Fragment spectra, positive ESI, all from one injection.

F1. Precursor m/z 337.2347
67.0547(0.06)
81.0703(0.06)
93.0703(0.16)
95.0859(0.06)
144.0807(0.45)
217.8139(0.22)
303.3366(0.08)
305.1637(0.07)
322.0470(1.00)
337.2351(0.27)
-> Tentative composition C18H34NaO4+. The call may need more than this one scan. Much of the strong signal is not assigned to this ion. Elutes at 9.8 min.

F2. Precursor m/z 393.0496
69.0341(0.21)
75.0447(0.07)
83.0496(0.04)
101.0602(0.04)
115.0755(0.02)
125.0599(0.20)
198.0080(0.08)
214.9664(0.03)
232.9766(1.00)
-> Likely formula C16H18Cl2O7 ([M+H]+, ion C16H19Cl2O7+). Elutes at 9.8 min.
Assigned peaks: m/z 69.0341 C4H5O+ | m/z 75.0447 C3H7O2+ | m/z 125.0599 C7H9O2+ | m/z 232.9766 C9H7Cl2O3+
Chance of each structure for C16H20Cl2O8 [M+H-H2O]+: 0.09 CCc1c(Cl)c(O)c(Cl)c(O)c1C(=O)OC1C(C)OC(O)C(OC)C1O | 0.05 CCc1c(Cl)c(O)c(Cl)c(O)c1C(=O)OC1C(O)C(C)OC(O)C1OC | 0.86 none of these

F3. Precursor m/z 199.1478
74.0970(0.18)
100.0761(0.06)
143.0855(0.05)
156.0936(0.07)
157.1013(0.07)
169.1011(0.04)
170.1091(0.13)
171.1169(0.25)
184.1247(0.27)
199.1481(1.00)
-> Ion formula C15H19+; adduct and structure open. A better scan would help confirm this. Elutes at 9.8 min.
Assigned peaks: m/z 143.0855 C11H11+ | m/z 156.0936 C12H12+• | m/z 157.1013 C12H13+ | m/z 169.1011 C13H13+ | m/z 170.1091 C13H14+• | m/z 171.1169 C13H15+ | m/z 184.1247 C14H16+• | m/z 199.1481 C15H19+ precursor

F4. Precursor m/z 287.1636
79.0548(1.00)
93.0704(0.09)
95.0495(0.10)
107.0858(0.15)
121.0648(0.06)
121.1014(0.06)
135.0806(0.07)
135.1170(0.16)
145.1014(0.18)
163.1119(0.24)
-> Ranked ion formulas (unconfirmed): C18H23O3+, score 0.67. Under C18H23O3+: assigned ions: 163.1119 C11H15O+, 145.1014 C11H13+, 135.1170 C10H15+, 135.0806 C9H11O+, 121.1014 C9H13+, 121.0648 C8H9O+, 107.0858 C8H11+, 95.0495 C6H7O+, 93.0704 C7H9+, 79.0548 C6H7+. Elutes at 9.8 min.

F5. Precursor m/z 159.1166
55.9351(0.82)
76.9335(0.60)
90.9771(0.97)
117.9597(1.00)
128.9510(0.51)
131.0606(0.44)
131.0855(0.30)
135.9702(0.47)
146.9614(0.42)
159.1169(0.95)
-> Ion formula C12H15+; adduct and structure open. Possibly formed in the source. Much of the strong signal is not assigned to this ion. Elutes at 9.8 min.

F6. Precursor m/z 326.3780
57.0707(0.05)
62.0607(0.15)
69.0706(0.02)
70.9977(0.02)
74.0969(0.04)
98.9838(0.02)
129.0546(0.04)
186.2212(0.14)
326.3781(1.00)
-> Ion formula C22H48N+; adduct and structure open. Class: Organonitrogen compounds. Elutes at 9.9 min.
Assigned peaks: m/z 57.0707 C4H9+ | m/z 69.0706 C5H9+ | m/z 74.0969 C4H12N+ | m/z 186.2212 C12H28N+ | m/z 326.3781 C22H48N+ precursor

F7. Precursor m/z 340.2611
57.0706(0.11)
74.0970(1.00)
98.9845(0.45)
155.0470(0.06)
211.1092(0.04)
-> Ranked ion formulas (unconfirmed): C21H35NNaO+, score 0.08. Low-mass fragments fit 74.0970 C4H12N+. Elutes at 9.9 min.

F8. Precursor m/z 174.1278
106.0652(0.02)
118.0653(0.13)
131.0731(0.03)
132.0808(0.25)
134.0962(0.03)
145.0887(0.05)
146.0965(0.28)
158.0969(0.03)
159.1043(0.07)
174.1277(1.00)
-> [M+H]+ of C12H15N; probably 2,2,4-Trimethyl-1,2-dihydroquinoline, CC1=CC(C)(C)Nc2ccccc21 or a near isomer. Class: Quinolines and derivatives. Elutes at 9.9 min.
Assigned peaks: m/z 106.0652 C7H8N+ | m/z 118.0653 C8H8N+ | m/z 131.0731 C9H9N+• | m/z 132.0808 C9H10N+ | m/z 134.0962 C9H12N+ | m/z 145.0887 C10H11N+• | m/z 146.0965 C10H12N+ | m/z 158.0969 C11H12N+ | m/z 159.1043 C11H13N+• | m/z 174.1277 C12H16N+ precursor
Chance of each structure for C12H15N [M+H]+: 0.46 2,2,4-Trimethyl-1,2-dihydroquinoline, CC1=CC(C)(C)Nc2ccccc21 | 0.54 none of these

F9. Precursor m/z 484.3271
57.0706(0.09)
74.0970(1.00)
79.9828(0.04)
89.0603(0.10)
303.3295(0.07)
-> Ranked ion formulas (unconfirmed): C26H46NO7+, score 0.53. Under C26H46NO7+: fragment formulas: 74.0970 C4H12N+, 57.0706 C4H9+. Elutes at 9.9 min.

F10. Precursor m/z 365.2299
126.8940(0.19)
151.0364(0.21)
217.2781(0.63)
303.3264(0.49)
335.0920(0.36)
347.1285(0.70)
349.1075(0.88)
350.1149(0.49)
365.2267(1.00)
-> Tentative composition C19H34NaO5+. This ion alone may not settle the call. Elutes at 9.9 min.

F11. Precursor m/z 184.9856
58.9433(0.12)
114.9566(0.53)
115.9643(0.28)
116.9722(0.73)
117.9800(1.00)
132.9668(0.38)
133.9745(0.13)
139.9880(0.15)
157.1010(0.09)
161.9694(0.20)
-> Likely inorganic or metal-containing ion. Elutes at 9.9 min.

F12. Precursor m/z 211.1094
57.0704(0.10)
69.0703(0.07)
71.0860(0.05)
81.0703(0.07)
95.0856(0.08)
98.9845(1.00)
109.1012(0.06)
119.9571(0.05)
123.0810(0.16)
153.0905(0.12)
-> Tentative composition C8H20O4P+. Elutes at 9.9 min.
Assigned peaks: m/z 57.0704 C4H9+ | m/z 69.0703 C5H9+ | m/z 71.0860 C5H11+ | m/z 81.0703 C6H9+ | m/z 95.0856 C7H11+ | m/z 98.9845 H4O4P+ | m/z 109.1012 C8H13+ | m/z 123.0810 C8H11O+

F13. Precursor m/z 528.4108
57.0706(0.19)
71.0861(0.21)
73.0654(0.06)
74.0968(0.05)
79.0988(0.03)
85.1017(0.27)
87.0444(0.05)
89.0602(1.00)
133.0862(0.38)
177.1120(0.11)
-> [M+NH4]+ of C26H54O9; probably CCCCCCCCCCOCCOCCOCCOCCOCCOCCOCCOCCO or a near isomer. Class: Organooxygen compounds. Elutes at 9.9 min.
Assigned peaks: m/z 57.0706 C4H9+ | m/z 71.0861 C5H11+ | m/z 73.0654 C4H9O+ | m/z 85.1017 C6H13+ | m/z 87.0444 C4H7O2+ | m/z 89.0602 C4H9O2+ | m/z 133.0862 C6H13O3+ | m/z 177.1120 C8H17O4+
Chance of each structure for C26H54O9 [M+NH4]+: 0.71 CCCCCCCCCCOCCOCCOCCOCCOCCOCCOCCOCCO | 0.29 none of these

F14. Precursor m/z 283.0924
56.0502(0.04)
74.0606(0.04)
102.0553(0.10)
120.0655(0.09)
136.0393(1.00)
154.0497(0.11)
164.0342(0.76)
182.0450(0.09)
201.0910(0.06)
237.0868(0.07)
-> Tentatively N-(3-formamido-2-hydroxybenzoyl)-l-threonine, CC(O)C(NC(=O)c1cccc(NC=O)c1O)C(=O)O or a related isomer (C12H14N2O6, [M+H]+). Class: Benzene and substituted derivatives. Elutes at 9.9 min.
Assigned peaks: m/z 102.0553 C4H8NO2+ | m/z 120.0655 C4H10NO3+ | m/z 136.0393 C7H6NO2+ | m/z 154.0497 C7H8NO3+ | m/z 164.0342 C8H6NO3+ | m/z 182.0450 C8H8NO4+ | m/z 237.0868 C11H13N2O4+
Chance of each structure for C12H14N2O6 [M+H]+: 0.29 N-(3-formamido-2-hydroxybenzoyl)-l-threonine, CC(O)C(NC(=O)c1cccc(NC=O)c1O)C(=O)O | 0.05 COC(=O)C(CO)NC(=O)c1cccc(NC=O)c1O | 0.04 CC(OC(=O)c1cccc(NC=O)c1O)C(N)C(=O)O (in silico) | 0.62 none of these

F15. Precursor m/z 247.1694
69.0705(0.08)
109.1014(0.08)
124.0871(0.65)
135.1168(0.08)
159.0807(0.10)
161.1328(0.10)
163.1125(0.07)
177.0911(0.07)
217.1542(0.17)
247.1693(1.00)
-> Ion formula C16H23O2+; adduct and structure open. Elutes at 9.9 min.

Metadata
MS platform: Q Exactive HF
Preparation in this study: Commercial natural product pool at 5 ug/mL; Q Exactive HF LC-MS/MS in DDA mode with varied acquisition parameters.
Method: DDA, Top 15
Material: commercial natural products pool
Dose: 5 ug/mL
Study: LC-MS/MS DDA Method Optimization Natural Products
Keywords: Natural compounds, Parameters, DDA
Repository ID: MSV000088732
